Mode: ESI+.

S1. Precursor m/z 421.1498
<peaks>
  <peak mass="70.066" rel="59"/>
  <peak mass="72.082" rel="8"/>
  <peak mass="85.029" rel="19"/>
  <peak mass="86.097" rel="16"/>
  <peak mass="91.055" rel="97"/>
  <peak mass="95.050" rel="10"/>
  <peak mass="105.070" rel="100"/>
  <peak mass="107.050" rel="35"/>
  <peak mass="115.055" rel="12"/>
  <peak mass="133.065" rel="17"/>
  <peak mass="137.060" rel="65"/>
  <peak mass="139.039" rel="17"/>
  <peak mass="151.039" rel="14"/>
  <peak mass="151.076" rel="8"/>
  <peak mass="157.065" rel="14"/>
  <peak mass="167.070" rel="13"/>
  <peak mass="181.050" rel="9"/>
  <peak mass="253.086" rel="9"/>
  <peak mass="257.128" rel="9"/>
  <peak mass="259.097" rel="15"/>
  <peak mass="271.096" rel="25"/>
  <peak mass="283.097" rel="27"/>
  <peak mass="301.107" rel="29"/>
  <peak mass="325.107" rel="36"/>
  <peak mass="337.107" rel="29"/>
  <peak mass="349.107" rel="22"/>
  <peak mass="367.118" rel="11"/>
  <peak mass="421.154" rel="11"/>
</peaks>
Mass differences fit C6H10O5 to 259.097. Low-mass fragments fit 151.076 C9H11O2+, 151.039 C8H7O3+, 139.039 C7H7O3+, 115.055 C9H7+, 107.050 C7H7O+, 105.070 C8H9+, 95.050 C6H7O+, 91.055 C7H7+, 86.097 C5H12N+. Often a marker: 91.055 (benzyl or tropylium), 86.097 (leucine or isoleucine immonium); isomers are possible. CE 27.5.

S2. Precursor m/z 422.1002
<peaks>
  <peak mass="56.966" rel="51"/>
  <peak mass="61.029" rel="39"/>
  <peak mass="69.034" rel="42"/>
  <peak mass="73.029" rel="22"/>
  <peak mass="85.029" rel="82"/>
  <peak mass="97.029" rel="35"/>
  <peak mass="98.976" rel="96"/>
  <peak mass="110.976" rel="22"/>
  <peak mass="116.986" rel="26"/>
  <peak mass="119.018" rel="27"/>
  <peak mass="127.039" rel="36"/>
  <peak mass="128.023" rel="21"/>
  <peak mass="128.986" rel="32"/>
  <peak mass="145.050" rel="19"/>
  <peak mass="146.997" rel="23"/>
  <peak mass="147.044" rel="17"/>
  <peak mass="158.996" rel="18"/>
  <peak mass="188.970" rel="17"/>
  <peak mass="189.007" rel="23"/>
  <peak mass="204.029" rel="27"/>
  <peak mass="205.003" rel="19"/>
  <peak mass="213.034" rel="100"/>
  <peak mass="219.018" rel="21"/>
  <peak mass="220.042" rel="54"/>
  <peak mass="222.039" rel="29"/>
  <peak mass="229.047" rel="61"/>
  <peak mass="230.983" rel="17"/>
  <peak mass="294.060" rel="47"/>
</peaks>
Low-mass fragments fit 145.050 C6H9O4+, 127.039 C6H7O3+, 97.029 C5H5O2+, 85.029 C4H5O2+. CE 27.5.

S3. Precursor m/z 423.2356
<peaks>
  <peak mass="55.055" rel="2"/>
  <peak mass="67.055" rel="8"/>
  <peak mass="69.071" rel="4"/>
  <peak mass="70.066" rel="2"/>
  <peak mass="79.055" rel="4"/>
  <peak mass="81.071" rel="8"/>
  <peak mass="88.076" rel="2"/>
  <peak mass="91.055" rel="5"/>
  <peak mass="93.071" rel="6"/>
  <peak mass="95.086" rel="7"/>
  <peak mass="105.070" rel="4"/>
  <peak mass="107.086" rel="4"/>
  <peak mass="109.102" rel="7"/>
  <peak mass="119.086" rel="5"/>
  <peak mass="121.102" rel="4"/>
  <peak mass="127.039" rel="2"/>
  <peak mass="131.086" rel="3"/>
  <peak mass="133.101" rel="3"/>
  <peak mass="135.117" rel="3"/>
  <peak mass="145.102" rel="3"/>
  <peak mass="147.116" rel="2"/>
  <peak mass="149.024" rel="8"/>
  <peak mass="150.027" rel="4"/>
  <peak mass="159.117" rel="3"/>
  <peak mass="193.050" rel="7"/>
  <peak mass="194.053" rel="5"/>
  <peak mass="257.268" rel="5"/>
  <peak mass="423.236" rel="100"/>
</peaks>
Low-mass fragments fit 145.102 C11H13+, 135.117 C10H15+, 133.101 C10H13+, 131.086 C10H11+, 127.039 C6H7O3+, 121.102 C9H13+, 119.086 C9H11+, 109.102 C8H13+, 107.086 C8H11+, 105.070 C8H9+, 95.086 C7H11+, 93.071 C7H9+, 91.055 C7H7+, 88.076 C4H10NO+, 81.071 C6H9+, 79.055 C6H7+. Often a marker: 91.055 (benzyl or tropylium); isomers are possible. CE 27.5.

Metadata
Source given for the study: Arundina graminifolia
Instrument: Q Exactive
Project: Reference metabolome of Arundina graminifolia, several tissues, redundant spectra removed
